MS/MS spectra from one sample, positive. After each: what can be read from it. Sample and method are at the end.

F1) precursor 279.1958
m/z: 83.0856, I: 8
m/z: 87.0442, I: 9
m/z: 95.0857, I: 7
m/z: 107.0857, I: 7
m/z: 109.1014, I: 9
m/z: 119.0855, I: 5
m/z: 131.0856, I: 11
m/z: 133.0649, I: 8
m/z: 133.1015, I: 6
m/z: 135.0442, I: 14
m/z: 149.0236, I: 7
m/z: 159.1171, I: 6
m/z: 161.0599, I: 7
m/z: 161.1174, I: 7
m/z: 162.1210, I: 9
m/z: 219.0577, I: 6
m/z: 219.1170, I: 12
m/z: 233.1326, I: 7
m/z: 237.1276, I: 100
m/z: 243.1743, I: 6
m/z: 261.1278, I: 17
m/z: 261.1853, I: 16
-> Composition C17H27O3+; not identified further. Much of the strong signal is not assigned to this ion. Observed at 9.7 min.

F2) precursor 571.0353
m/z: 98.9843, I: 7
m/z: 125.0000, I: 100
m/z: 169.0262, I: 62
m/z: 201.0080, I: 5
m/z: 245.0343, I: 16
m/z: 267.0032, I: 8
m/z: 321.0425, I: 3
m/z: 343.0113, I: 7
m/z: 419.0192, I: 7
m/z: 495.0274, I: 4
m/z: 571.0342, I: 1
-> Ion C16H33Cl4O9P2+, likely [M+H]+ of C16H32Cl4O9P2; structure open. Observed at 9.7 min.
Ranked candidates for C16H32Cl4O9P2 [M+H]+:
- CC(Cl)COP(=O)(OCCOCCOP(=O)(OCC(C)Cl)OCC(C)Cl)OCC(C)Cl: 0.22
- CC(CCl)OP(=O)(OCCOCCOP(=O)(OC(C)CCl)OC(C)CCl)OC(C)CCl: 0.19
- O=P(OCCCCl)(OCCCCl)OCCOCCOP(=O)(OCCCCl)OCCCCl: 0.04
- none of these: 0.55

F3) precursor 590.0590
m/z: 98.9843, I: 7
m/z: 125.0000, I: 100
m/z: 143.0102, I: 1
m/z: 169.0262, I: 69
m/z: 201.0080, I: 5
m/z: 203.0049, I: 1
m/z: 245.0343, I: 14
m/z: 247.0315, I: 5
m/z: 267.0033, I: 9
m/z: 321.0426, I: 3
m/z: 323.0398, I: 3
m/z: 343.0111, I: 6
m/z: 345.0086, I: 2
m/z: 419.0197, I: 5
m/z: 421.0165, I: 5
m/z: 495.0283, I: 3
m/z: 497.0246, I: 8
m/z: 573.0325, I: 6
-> Tentative composition C16H36Cl4NO9P2+. What was isolated is the M+2 isotope of that ion. Observed at 9.7 min.

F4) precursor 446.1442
m/z: 79.0545, I: 2
m/z: 93.0701, I: 2
m/z: 95.0492, I: 2
m/z: 105.0698, I: 4
m/z: 107.0857, I: 13, label: C8H11+
m/z: 109.0649, I: 5, label: C7H9O+
m/z: 119.0855, I: 2
m/z: 121.1012, I: 5, label: C9H13+
m/z: 131.0857, I: 20, label: C10H11+
m/z: 135.0805, I: 2
m/z: 149.0236, I: 13, label: C8H5O3+
m/z: 149.0963, I: 24, label: C10H13O+
m/z: 167.1070, I: 18, label: C10H15O2+
m/z: 175.0390, I: 2
m/z: 193.0497, I: 16, label: C10H9O4+
m/z: 232.9834, I: 2
m/z: 277.0087, I: 8
m/z: 295.0195, I: 13
m/z: 341.0661, I: 9, label: C18H13O7+
m/z: 359.0770, I: 4, label: C18H15O8+ (loss of C4H9NO)
m/z: 385.0925, I: 32, label: C20H17O8+ (loss of C2H7NO)
m/z: 429.1185, I: 100, label: C22H21O9+ (loss of NH3)
-> Tentative composition C22H24NO9+. Observed at 9.7 min.
Ranked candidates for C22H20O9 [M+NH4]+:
- O=C1OCCOCCOC(=O)c2ccc(cc2)C(=O)OCCOC(=O)c2ccc1cc2: 0.21
- O=C1OCCOCCOC(=O)c2cccc(c2)C(=O)OCCOC(=O)c2cccc1c2: 0.08
- O=C1OCCOCCOC(=O)c2ccccc2C(=O)OCCOC(=O)c2ccccc21: 0.03
- none of these: 0.68

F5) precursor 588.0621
m/z: 98.9842, I: 7
m/z: 125.0000, I: 100
m/z: 155.0703, I: 1
m/z: 169.0262, I: 73
m/z: 201.0079, I: 6
m/z: 245.0342, I: 20
m/z: 267.0032, I: 9
m/z: 277.0154, I: 1
m/z: 281.1021, I: 2
m/z: 321.0423, I: 7
m/z: 343.0112, I: 9
m/z: 409.1490, I: 1
m/z: 419.0193, I: 12
m/z: 495.0270, I: 13
m/z: 571.0350, I: 8, label: C16H33Cl4O9P2+ (loss of NH3)
-> Tentative composition C16H36Cl4NO9P2+. Class: Organic phosphoric acids and derivatives. Observed at 9.7 min.
Ranked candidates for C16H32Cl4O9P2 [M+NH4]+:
- CC(Cl)COP(=O)(OCCOCCOP(=O)(OCC(C)Cl)OCC(C)Cl)OCC(C)Cl: 0.18
- CC(CCl)OP(=O)(OCCOCCOP(=O)(OC(C)CCl)OC(C)CCl)OC(C)CCl: 0.13
- none of these: 0.69

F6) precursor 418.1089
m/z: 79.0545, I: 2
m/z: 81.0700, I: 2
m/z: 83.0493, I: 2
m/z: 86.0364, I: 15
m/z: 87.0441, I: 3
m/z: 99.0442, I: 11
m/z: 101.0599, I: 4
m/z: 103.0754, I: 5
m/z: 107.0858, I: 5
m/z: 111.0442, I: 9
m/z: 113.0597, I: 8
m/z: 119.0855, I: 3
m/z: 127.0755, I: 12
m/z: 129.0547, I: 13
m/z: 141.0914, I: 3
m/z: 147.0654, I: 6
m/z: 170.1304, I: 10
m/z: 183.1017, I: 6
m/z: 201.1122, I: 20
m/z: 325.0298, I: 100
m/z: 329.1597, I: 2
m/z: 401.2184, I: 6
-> Fragments with one fitting formula: 147.0654 C6H11O4+, 129.0547 C6H9O3+, 127.0755 C7H11O2+, 113.0597 C6H9O2+, 111.0442 C6H7O2+, 107.0858 C8H11+, 103.0754 C5H11O2+, 99.0442 C5H7O2+. Tentative formulas, best first: C15H20N3O11+ (93% of fragment height). Observed at 9.7 min.

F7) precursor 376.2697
m/z: 81.0701, I: 5, label: C6H9+
m/z: 83.0857, I: 16, label: C6H11+
m/z: 85.0649, I: 5, label: C5H9O+
m/z: 89.0598, I: 9, label: C4H9O2+
m/z: 91.0543, I: 7, label: C7H7+
m/z: 93.0701, I: 15, label: C7H9+
m/z: 95.0857, I: 21, label: C7H11+
m/z: 97.0650, I: 5, label: C6H9O+
m/z: 97.1013, I: 9, label: C7H13+
m/z: 107.0857, I: 32, label: C8H11+
m/z: 109.1012, I: 14, label: C8H13+
m/z: 119.0857, I: 8, label: C9H11+
m/z: 121.1014, I: 23, label: C9H13+
m/z: 125.0963, I: 15, label: C8H13O+
m/z: 135.1169, I: 100, label: C10H15+
m/z: 149.1329, I: 11, label: C11H17+
m/z: 151.0969, I: 15, label: C6H15O4+
m/z: 153.1274, I: 12, label: C10H17O+
m/z: 171.1025, I: 8, label: C9H15O3+
m/z: 189.1122, I: 14, label: C9H17O4+
m/z: 191.1796, I: 33, label: C14H23+
m/z: 209.1899, I: 6, label: C14H25O+
-> Ion C19H38NO6+, likely [M+NH4]+ of C19H34O6; structure open. Observed at 9.8 min.

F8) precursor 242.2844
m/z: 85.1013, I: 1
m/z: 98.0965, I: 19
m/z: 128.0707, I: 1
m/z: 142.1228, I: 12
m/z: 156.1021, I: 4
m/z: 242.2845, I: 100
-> Composition C16H36N+; not identified further. Observed at 9.8 min.

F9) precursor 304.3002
m/z: 91.0543, I: 42, label: C7H7+
m/z: 212.2373, I: 26, label: C14H30N+ (loss of C7H8)
m/z: 304.2999, I: 100, label: C21H38N+ precursor
-> Benzododecinium, CCCCCCCCCCCC[N+](C)(C)Cc1ccccc1 or a close isomer (C21H38N, [M]+). Observed at 9.8 min.
Ranked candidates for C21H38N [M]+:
- Benzododecinium, CCCCCCCCCCCC[N+](C)(C)Cc1ccccc1: 0.97
- none of these: 0.03

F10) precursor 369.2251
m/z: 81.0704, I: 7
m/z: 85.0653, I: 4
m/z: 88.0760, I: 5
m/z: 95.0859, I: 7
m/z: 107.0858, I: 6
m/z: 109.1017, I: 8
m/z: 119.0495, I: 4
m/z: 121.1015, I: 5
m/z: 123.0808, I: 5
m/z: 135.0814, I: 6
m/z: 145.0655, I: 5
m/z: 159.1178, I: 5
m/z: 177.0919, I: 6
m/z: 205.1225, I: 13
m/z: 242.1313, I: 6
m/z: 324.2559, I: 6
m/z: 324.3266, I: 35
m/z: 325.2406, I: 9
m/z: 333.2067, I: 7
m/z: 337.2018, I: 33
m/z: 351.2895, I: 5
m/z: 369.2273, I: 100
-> Tentative composition C18H34NaO6+. This scan alone may not settle the call. Observed at 9.9 min.

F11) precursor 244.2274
m/z: 81.0700, I: 18, label: C6H9+
m/z: 83.0855, I: 19, label: C6H11+
m/z: 85.1013, I: 11, label: C6H13+
m/z: 95.0858, I: 40, label: C7H11+
m/z: 107.0856, I: 11, label: C8H11+
m/z: 109.1013, I: 31, label: C8H13+
m/z: 123.1165, I: 14, label: C9H15+
m/z: 135.1165, I: 12
m/z: 141.0907, I: 20
m/z: 149.1320, I: 14, label: C11H17+ (loss of C3H13NO2)
m/z: 151.1477, I: 18, label: C11H19+ (loss of C3H11NO2)
m/z: 162.0911, I: 21
m/z: 183.1744, I: 9, label: C12H23O+ (loss of C2H7NO)
m/z: 187.0982, I: 21
m/z: 191.1796, I: 14, label: C14H23+ (loss of 2 H2O + NH3)
m/z: 214.1218, I: 12
m/z: 226.1292, I: 12
m/z: 226.1811, I: 29
m/z: 226.2160, I: 20, label: C14H28NO+ (loss of H2O)
m/z: 227.2007, I: 100, label: C14H27O2+ (loss of NH3)
m/z: 229.1458, I: 17
m/z: 244.2258, I: 82, label: C14H30NO2+ precursor
-> [M+H]+ of C14H29NO2; a weak lead is N-lauroylethanolamine, CCCCCCCCCCCC(=O)NCCO or something close to it. Observed at 9.9 min.

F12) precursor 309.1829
m/z: 81.0702, I: 3
m/z: 95.0856, I: 5, label: C7H11+
m/z: 98.9842, I: 18, label: H4O4P+
m/z: 99.0805, I: 7, label: C6H11O+
m/z: 107.0854, I: 3
m/z: 109.1013, I: 2
m/z: 119.0857, I: 3
m/z: 121.1012, I: 3
m/z: 131.0859, I: 4, label: C10H11+
m/z: 133.0649, I: 4, label: C9H9O+
m/z: 133.1012, I: 3
m/z: 139.0155, I: 100, label: C3H8O4P+
m/z: 145.1015, I: 2
m/z: 147.0443, I: 12
m/z: 147.1167, I: 3
m/z: 161.0600, I: 3
m/z: 197.0574, I: 39, label: C6H14O5P+
m/z: 259.1336, I: 2
m/z: 263.1438, I: 3
m/z: 291.1376, I: 2
m/z: 291.1958, I: 3
m/z: 309.1845, I: 4, label: C14H30O5P+ precursor
-> Tentative composition C14H30O5P+. Observed at 9.9 min.

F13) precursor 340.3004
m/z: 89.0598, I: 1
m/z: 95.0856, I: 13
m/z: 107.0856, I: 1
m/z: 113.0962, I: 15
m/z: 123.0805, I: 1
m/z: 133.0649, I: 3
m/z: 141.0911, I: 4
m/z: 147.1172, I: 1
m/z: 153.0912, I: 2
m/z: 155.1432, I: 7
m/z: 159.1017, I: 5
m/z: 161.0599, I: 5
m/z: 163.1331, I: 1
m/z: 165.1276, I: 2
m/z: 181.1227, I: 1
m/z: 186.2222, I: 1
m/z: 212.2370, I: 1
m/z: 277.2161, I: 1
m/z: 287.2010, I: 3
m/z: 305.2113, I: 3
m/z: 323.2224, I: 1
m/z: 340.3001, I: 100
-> Fragments with one fitting formula: 123.0805 C8H11O+, 113.0962 C7H13O+, 107.0856 C8H11+, 95.0856 C7H11+, 89.0598 C4H9O2+. Observed at 9.9 min.

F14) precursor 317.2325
m/z: 81.0701, I: 10, label: C6H9+
m/z: 83.0494, I: 7, label: C5H7O+
m/z: 83.0858, I: 21, label: C6H11+
m/z: 95.0857, I: 10, label: C7H11+
m/z: 97.0649, I: 19, label: C6H9O+
m/z: 97.1014, I: 8, label: C7H13+
m/z: 101.0596, I: 10, label: C5H9O2+
m/z: 107.0856, I: 7, label: C8H11+
m/z: 109.1013, I: 9, label: C8H13+
m/z: 111.0442, I: 36, label: C6H7O2+
m/z: 111.0806, I: 8, label: C7H11O+
m/z: 115.0755, I: 100, label: C6H11O2+
m/z: 129.0547, I: 30, label: C6H9O3+
m/z: 135.1170, I: 16, label: C10H15+
m/z: 143.0704, I: 21, label: C7H11O3+
m/z: 147.0653, I: 12, label: C6H11O4+
m/z: 153.1275, I: 19, label: C10H17O+
m/z: 161.0814, I: 23, label: C7H13O4+
m/z: 267.1960, I: 14, label: C16H27O3+ (loss of CH6O2)
m/z: 271.2072, I: 7
m/z: 285.2079, I: 8
m/z: 299.1985, I: 10
-> [M+H]+ of C17H32O5; a weak lead is 7-(10-hydroxydecoxy)-7-oxoheptanoic acid, O=C(O)CCCCCC(=O)OCCCCCCCCCCO or something close to it. Observed at 9.9 min.
Ranked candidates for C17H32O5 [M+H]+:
- 7-(10-hydroxydecoxy)-7-oxoheptanoic acid, O=C(O)CCCCCC(=O)OCCCCCCCCCCO: 0.21
- none of these: 0.79

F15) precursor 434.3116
m/z: 81.0699, I: 7, label: C6H9+
m/z: 83.0494, I: 6, label: C5H7O+
m/z: 83.0858, I: 5, label: C6H11+
m/z: 85.0650, I: 12, label: C5H9O+
m/z: 93.0700, I: 5, label: C7H9+
m/z: 95.0855, I: 9, label: C7H11+
m/z: 97.1011, I: 7, label: C7H13+
m/z: 99.0443, I: 5, label: C5H7O2+
m/z: 107.0858, I: 22, label: C8H11+
m/z: 109.0648, I: 5, label: C7H9O+
m/z: 109.1014, I: 10, label: C8H13+
m/z: 115.0752, I: 5, label: C6H11O2+
m/z: 117.0544, I: 7, label: C5H9O3+
m/z: 119.0856, I: 16, label: C9H11+
m/z: 120.0890, I: 8
m/z: 123.0804, I: 7, label: C8H11O+
m/z: 125.0962, I: 32, label: C8H13O+
m/z: 135.0804, I: 6, label: C9H11O+
m/z: 143.1069, I: 100, label: C8H15O2+
m/z: 149.0963, I: 6, label: C10H13O+
m/z: 153.0913, I: 5, label: C9H13O2+
m/z: 199.1331, I: 92, label: C11H19O3+
-> Ion C22H44NO7+, likely [M+NH4]+ of C22H40O7; structure open. Observed at 9.9 min.

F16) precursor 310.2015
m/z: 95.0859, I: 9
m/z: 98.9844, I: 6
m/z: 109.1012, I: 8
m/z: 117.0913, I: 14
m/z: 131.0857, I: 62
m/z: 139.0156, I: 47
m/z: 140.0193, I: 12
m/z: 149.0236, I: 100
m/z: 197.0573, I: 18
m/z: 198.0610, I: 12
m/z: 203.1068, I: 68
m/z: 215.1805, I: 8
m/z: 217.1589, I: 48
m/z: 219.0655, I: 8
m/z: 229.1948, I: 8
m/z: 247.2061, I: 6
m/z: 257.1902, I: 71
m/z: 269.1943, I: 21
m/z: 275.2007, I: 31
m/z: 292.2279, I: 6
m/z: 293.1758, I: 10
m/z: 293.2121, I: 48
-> Ion C17H28NO4+, likely [M+NH4]+ of C17H24O4; structure open. Observed at 10.0 min.

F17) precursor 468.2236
m/z: 81.0699, I: 6, label: C6H9+
m/z: 83.0493, I: 6, label: C5H7O+
m/z: 85.0650, I: 7, label: C5H9O+
m/z: 93.0699, I: 7, label: C7H9+
m/z: 95.0490, I: 6, label: C6H7O+
m/z: 95.0855, I: 9, label: C7H11+
m/z: 99.0439, I: 7, label: C5H7O2+
m/z: 107.0855, I: 8, label: C8H11+
m/z: 109.1013, I: 5, label: C8H13+
m/z: 111.0443, I: 8, label: C6H7O2+
m/z: 119.0858, I: 6, label: C9H11+
m/z: 131.0848, I: 5, label: C10H11+
m/z: 149.0235, I: 21, label: C8H5O3+
m/z: 155.0704, I: 15, label: C8H11O3+
m/z: 163.0760, I: 8, label: C10H11O2+
m/z: 175.1124, I: 8, label: C12H15O+
m/z: 193.0499, I: 60, label: C10H9O4+
m/z: 217.0867, I: 7, label: C13H13O3+
m/z: 255.0865, I: 12, label: C12H15O6+
m/z: 261.1124, I: 9, label: C15H17O4+
m/z: 323.1494, I: 8, label: C17H23O6+
m/z: 451.1970, I: 100, label: C23H31O9+ (loss of NH3)
-> Ion C23H34NO9+, likely [M+NH4]+ of C23H30O9; structure open. Class: Carboxylic acids and derivatives. Observed at 10.0 min.

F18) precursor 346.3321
m/z: 81.0701, I: 10, label: C6H9+
m/z: 88.0758, I: 7, label: C4H10NO+
m/z: 93.0698, I: 4, label: C7H9+
m/z: 95.0856, I: 10, label: C7H11+
m/z: 99.0806, I: 10, label: C6H11O+
m/z: 107.0853, I: 6, label: C8H11+
m/z: 109.1014, I: 7, label: C8H13+
m/z: 111.0803, I: 5, label: C7H11O+
m/z: 118.0861, I: 4, label: C5H12NO2+
m/z: 121.1012, I: 6, label: C9H13+
m/z: 122.0809, I: 5, label: C4H12NO3+
m/z: 123.1166, I: 5, label: C9H15+
m/z: 125.0959, I: 5, label: C8H13O+
m/z: 135.1166, I: 4, label: C10H15+
m/z: 137.1320, I: 4, label: C10H17+
m/z: 149.0595, I: 5
m/z: 215.1426, I: 5
m/z: 233.1538, I: 9
m/z: 298.3107, I: 30, label: C19H40NO+ (loss of CH4O2)
m/z: 311.2038, I: 8
m/z: 329.2150, I: 38
m/z: 346.3333, I: 100, label: C20H44NO3+ precursor
-> Tentative composition C20H44NO3+. This scan alone may not settle the call. Observed at 10.0 min.

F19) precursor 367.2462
m/z: 81.0700, I: 20, label: C6H9+
m/z: 93.0699, I: 11, label: C7H9+
m/z: 95.0491, I: 9, label: C6H7O+
m/z: 95.0854, I: 11, label: C7H11+
m/z: 107.0857, I: 9, label: C8H11+
m/z: 109.1011, I: 10, label: C8H13+
m/z: 119.0858, I: 10, label: C9H11+
m/z: 121.1011, I: 12, label: C9H13+
m/z: 123.1171, I: 9, label: C9H15+
m/z: 125.0960, I: 7, label: C8H13O+
m/z: 133.1014, I: 9, label: C10H13+
m/z: 145.1014, I: 8, label: C11H13+
m/z: 159.1170, I: 7, label: C12H15+
m/z: 163.1113, I: 8, label: C11H15O+
m/z: 187.0524, I: 12
m/z: 199.1702, I: 7, label: C12H23O2+
m/z: 200.1729, I: 18
m/z: 267.1598, I: 7, label: C15H23O4+
m/z: 299.1590, I: 17
m/z: 331.2240, I: 8
m/z: 331.3184, I: 10
m/z: 367.2470, I: 100, label: C21H35O5+ precursor
-> Tentative composition C21H35O5+. Observed at 10.0 min.

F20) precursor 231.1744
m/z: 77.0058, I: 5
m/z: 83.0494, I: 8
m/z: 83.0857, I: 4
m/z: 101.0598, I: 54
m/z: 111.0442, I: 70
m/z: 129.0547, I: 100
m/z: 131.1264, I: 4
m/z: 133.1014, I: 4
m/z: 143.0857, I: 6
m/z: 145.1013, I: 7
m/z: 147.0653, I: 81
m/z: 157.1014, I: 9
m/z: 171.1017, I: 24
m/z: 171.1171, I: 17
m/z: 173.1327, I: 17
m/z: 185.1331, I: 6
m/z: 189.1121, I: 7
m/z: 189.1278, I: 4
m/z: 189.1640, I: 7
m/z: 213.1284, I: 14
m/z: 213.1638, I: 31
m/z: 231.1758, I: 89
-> Tentative composition C16H23O+. Much of the strong signal is not assigned to this ion. Observed at 10.0 min.

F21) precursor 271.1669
m/z: 81.0702, I: 10, label: C6H9+
m/z: 95.0858, I: 13, label: C7H11+
m/z: 109.1012, I: 10, label: C8H13+
m/z: 113.0597, I: 20, label: C6H9O2+
m/z: 165.0704, I: 9
m/z: 166.0781, I: 27
m/z: 169.1022, I: 9, label: C13H13+
m/z: 171.1168, I: 9, label: C13H15+
m/z: 173.0964, I: 13, label: C12H13O+ (loss of C4H11NaO)
m/z: 181.1013, I: 20
m/z: 183.1167, I: 11, label: C14H15+ (loss of C2H9NaO2)
m/z: 187.1117, I: 12, label: C13H15O+ (loss of C3H9NaO)
m/z: 193.0650, I: 12
m/z: 211.1485, I: 23, label: C16H19+ (loss of H5NaO2)
m/z: 213.1277, I: 10
m/z: 215.1435, I: 11, label: C15H19O+ (loss of CH5NaO)
m/z: 222.1573, I: 10
m/z: 225.1642, I: 18
m/z: 229.1592, I: 42, label: C16H21O+ (loss of H3NaO)
m/z: 253.1590, I: 33
m/z: 254.1124, I: 12
m/z: 271.1681, I: 100, label: C16H24NaO2+ precursor
-> Ion C16H24NaO2+, likely [M+Na]+ of C16H24O2; structure open. This scan alone may not settle the call. Observed at 10.0 min.

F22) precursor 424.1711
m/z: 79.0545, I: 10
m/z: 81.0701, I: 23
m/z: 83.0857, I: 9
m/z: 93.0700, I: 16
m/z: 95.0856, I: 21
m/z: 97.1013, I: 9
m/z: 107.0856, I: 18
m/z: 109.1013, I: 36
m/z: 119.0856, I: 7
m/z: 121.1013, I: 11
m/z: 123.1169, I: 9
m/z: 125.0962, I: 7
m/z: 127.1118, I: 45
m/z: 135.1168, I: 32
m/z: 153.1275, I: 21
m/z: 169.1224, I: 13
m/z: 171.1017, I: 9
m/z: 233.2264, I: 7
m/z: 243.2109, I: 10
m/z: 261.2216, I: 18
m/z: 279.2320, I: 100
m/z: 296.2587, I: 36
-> Fragments with one fitting formula: 171.1017 C9H15O3+, 169.1224 C10H17O2+, 153.1275 C10H17O+, 135.1168 C10H15+, 127.1118 C8H15O+, 125.0962 C8H13O+, 123.1169 C9H15+, 121.1013 C9H13+, 119.0856 C9H11+, 109.1013 C8H13+, 107.0856 C8H11+, 97.1013 C7H13+, 95.0856 C7H11+, 93.0700 C7H9+, 83.0857 C6H11+, 81.0701 C6H9+, 79.0545 C6H7+. Observed at 10.0 min.

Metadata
Source given for the study: environmental samples
Acquired on: Q Exactive
Study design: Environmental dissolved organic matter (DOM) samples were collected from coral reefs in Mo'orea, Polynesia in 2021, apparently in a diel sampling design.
Material: reef water dissolved organic matter
Setting: coral reef
Data set: Moorea2021 Diel PearlJam Recharge
Tags: Coral reefs, DOM
